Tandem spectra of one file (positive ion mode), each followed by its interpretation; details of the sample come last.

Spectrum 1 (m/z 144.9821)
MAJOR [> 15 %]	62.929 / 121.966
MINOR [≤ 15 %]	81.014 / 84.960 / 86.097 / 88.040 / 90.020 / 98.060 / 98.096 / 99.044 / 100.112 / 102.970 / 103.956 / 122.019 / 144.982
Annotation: Likely inorganic or metal-containing ion. (p = 0.80). Eluted at 388 s.

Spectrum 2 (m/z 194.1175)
MAJOR [> 15 %]	58.066 [C3H8N+] / 135.044 [C8H7O2+ (loss of C3H9N)] / 194.118 [C11H16NO2+ (precursor)]
MINOR [≤ 15 %]	89.060 / 107.049 [C7H7O+ (loss of C4H9NO)] / 136.048
Annotation: Tentatively (4-carboxyphenyl)methyl-trimethylazanium, C[N+](C)(C)Cc1ccc(C(=O)O)cc1 (C11H16NO2, [M]+). (p = 0.58). Eluted at 389 s.
Candidates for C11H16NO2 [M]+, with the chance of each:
  58% (4-carboxyphenyl)methyl-trimethylazanium, C[N+](C)(C)Cc1ccc(C(=O)O)cc1
  6% (3-carboxyphenyl)methyl-trimethylazanium, C[N+](C)(C)Cc1cccc(C(=O)O)c1
  36% other

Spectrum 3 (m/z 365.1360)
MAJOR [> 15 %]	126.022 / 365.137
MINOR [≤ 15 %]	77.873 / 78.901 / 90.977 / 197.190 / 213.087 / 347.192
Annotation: Tentative composition C20H22NaO5+. This scan alone may not settle the call. Eluted at 389 s.

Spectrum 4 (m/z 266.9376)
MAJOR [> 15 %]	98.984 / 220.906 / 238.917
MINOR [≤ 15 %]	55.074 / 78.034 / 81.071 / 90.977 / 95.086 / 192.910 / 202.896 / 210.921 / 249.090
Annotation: Likely inorganic or metal-containing ion. (p = 0.80). Eluted at 391 s.

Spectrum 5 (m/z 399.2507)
MAJOR [> 15 %]	55.055 [C4H7+] / 57.070 [C4H9+ (piece *CCCC)] / 83.086 [C6H11+] / 98.984 [H4O4P+] / 101.096 [C6H13O+ (piece *CCOCCCC)] / 199.073 [C6H16O5P+] / 299.161 [C12H28O6P+ (piece *OP(=O)(OCCOCCCC)OCCOCCCC)]
MINOR [≤ 15 %]	59.050 [C3H7O+] / 85.029 [C4H5O2+] / 125.000 [C2H6O4P+] / 143.011 [C2H8O5P+] / 200.076 / 399.250 [C18H40O7P+ (precursor)]
Annotation: Likely Tri(butoxyethyl)phosphate, CCCCOCCOP(=O)(OCCOCCCC)OCCOCCCC (C18H39O7P, [M+H]+). (p = 0.86). Eluted at 392 s.
Candidates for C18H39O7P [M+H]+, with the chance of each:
  86% Tri(butoxyethyl)phosphate, CCCCOCCOP(=O)(OCCOCCCC)OCCOCCCC
  14% other

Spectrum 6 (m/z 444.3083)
MAJOR [> 15 %]	57.070 [C4H9+] / 83.086 [C6H11+] / 85.029 [C4H5O2+] / 101.096 [C6H13O+] / 199.073 [C6H16O5P+] / 299.161 [C12H28O6P+] / 399.250 [C18H40O7P+ (loss of C2H7N)]
MINOR [≤ 15 %]	55.055 [C4H7+] / 60.081 / 66.089 / 84.867 / 90.976 / 95.086 [C7H11+] / 98.984 [H4O4P+] / 144.101 / 222.245 / 252.788 / 373.179
Annotation: Ion C20H47NO7P+, likely [M+NH4]+ of C20H43O7P; structure open. This scan alone may not settle the call. (p = 0.81). Eluted at 393 s.

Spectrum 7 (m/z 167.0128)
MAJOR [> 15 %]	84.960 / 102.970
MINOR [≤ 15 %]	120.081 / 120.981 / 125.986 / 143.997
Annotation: Likely calcium adduct ion: CaC5H7N2O2+. (p = 0.86). Eluted at 393 s.

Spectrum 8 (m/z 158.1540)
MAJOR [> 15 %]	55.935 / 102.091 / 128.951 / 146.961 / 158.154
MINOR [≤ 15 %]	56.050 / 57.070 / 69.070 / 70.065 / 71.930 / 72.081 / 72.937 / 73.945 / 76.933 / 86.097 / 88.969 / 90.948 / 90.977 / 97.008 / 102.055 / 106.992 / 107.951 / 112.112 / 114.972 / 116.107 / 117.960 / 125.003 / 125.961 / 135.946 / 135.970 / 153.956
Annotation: Ion C9H20NO+, likely [M+H]+ of C9H19NO; structure open. Eluted at 396 s.

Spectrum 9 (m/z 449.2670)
MAJOR [> 15 %]	67.055 [C5H7+] / 81.070 [C6H9+] / 85.029 [C4H5O2+] / 95.086 [C7H11+] / 113.000 [CH6O4P+] / 169.026 [C4H10O5P+] / 337.274 [C21H37O3+]
MINOR [≤ 15 %]	63.886 / 69.070 [C5H9+] / 93.070 [C7H9+] / 109.101 [C8H13+] / 117.930 / 155.011 [C3H8O5P+] / 256.084 / 327.144 / 346.422 / 379.725
Annotation: Tentatively CCCCCC=CCC=CCCCCCCCC(=O)OCC(O)COP(=O)(O)OC or a related isomer (C22H41O7P, [M+H]+). (p = 0.51). Eluted at 396 s.
Candidates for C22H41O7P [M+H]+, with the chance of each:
  51% CCCCCC=CCC=CCCCCCCCC(=O)OCC(O)COP(=O)(O)OC
  4% CCCCCC=CCC=CCCCCCCCC(=O)OC(CO)COP(=O)(O)OC (in silico)
  45% other

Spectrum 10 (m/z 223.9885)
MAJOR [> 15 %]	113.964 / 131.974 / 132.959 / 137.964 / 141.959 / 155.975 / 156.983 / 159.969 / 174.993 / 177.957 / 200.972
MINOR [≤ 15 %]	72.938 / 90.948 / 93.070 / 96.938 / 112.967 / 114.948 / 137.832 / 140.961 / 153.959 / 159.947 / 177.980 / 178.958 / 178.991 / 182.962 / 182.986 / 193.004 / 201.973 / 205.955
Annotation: Likely inorganic or metal-containing ion. (p = 0.80). Eluted at 398 s.

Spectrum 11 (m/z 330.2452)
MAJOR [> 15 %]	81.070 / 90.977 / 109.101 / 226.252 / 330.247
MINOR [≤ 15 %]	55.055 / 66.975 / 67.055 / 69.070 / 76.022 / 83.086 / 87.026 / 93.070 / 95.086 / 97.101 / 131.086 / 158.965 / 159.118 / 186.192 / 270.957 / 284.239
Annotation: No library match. No formula scored well. Losses from the precursor: CH2O2 to 284.239. Low-mass fragments fit 109.101 C8H13+, 97.101 C7H13+, 95.086 C7H11+, 93.070 C7H9+, 83.086 C6H11+, 81.070 C6H9+, 69.070 C5H9+, 67.055 C5H7+, 55.055 C4H7+. Eluted at 399 s.

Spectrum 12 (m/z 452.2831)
MAJOR [> 15 %]	74.006 [C2H4NS+] / 81.070 [C6H9+] / 95.086 [C7H11+] / 120.012 [C3H6NO2S+] / 162.022 [C5H8NO3S+]
MINOR [≤ 15 %]	55.055 / 67.055 / 69.070 [C5H9+] / 92.016 / 93.070 / 107.085 [C8H11+] / 109.101 [C8H13+] / 120.996 / 121.101 [C9H13+] / 123.117 [C9H15+] / 135.117 [C10H15+] / 138.022 [C3H8NO3S+] / 147.117 / 149.133 [C11H17+] / 180.032 [C5H10NO4S+] / 261.053 / 280.299 [C19H38N+] / 298.309 / 314.929 / 344.316 / 364.400 / 407.342 / 432.847
Annotation: Tentatively CC(=O)NC(CS(=O)CC=C(C)CCC=C(C)CCC=C(C)CCC=C(C)C)C(=O)O (C25H41NO4S, [M+H]+). (p = 0.52). Eluted at 400 s.
Candidates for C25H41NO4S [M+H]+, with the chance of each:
  52% CC(=O)NC(CS(=O)CC=C(C)CCC=C(C)CCC=C(C)CCC=C(C)C)C(=O)O
  48% other

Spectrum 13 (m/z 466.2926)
MAJOR [> 15 %]	81.070 [C6H9+] / 113.000 [CH6O4P+] / 169.026 [C4H10O5P+] / 337.273 [C21H37O3+]
MINOR [≤ 15 %]	56.948 / 57.085 / 67.055 [C5H7+] / 95.086 [C7H11+] / 109.101 [C8H13+] / 155.010 [C3H8O5P+] / 175.149 [C13H19+] / 194.936 / 263.234 / 291.873 / 425.503 / 433.130
Annotation: Tentatively CCCCCC=CCC=CCCCCCCCC(=O)OCC(O)COP(=O)(O)OC or a related isomer (C22H41O7P, [M+NH4]+). (p = 0.56). Eluted at 403 s.
Candidates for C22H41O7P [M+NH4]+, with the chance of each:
  56% CCCCCC=CCC=CCCCCCCCC(=O)OCC(O)COP(=O)(O)OC
  44% other

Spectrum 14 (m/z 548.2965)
MAJOR [> 15 %]	104.107 [C5H14NO+] / 120.966 / 184.074 / 207.999 [C3H8NNaO6P+] / 341.306 [C21H41O3+] / 443.254 [C21H41NaO6P+] / 461.265 [C21H43NaO7P+ (loss of C3H5NO2)]
MINOR [≤ 15 %]	57.070 [C4H9+] / 71.086 [C5H11+] / 85.101 [C6H13+] / 86.097 [C5H12N+] / 90.976 / 95.085 [C7H11+] / 110.021 [C3H5NNaO2+] / 146.981 [C2H5NaO4P+] / 164.880 / 187.887 / 212.997 / 342.312 / 506.724 / 537.090 / 548.293 [C24H48NNaO9P+ (precursor)]
Annotation: Tentatively the lipid LPS 18:0 (C24H48NO9P, [M+Na]+). (p = 0.65). Eluted at 404 s.

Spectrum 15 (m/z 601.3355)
MAJOR [> 15 %]	155.011 [C3H8O5P+] / 313.156 [C16H26O4P+] / 314.157 / 341.306 [C21H41O3+]
MINOR [≤ 15 %]	57.070 [C4H9+] / 71.086 [C5H11+] / 75.905 / 81.070 / 85.101 [C6H13+] / 86.096 / 95.086 [C7H11+] / 97.102 / 98.984 [H4O4P+] / 109.030 / 109.101 [C8H13+] / 123.117 / 216.986 / 315.162 / 342.310 / 449.191
Annotation: Likely the lipid LPI 18:0 (C27H53O12P, [M+H]+). (p = 0.77). Eluted at 404 s.

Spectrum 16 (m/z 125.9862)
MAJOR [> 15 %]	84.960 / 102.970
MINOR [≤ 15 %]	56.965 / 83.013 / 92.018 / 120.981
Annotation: Likely calcium adduct ion: CaC3H4NO2+. (p = 0.65). Eluted at 405 s.
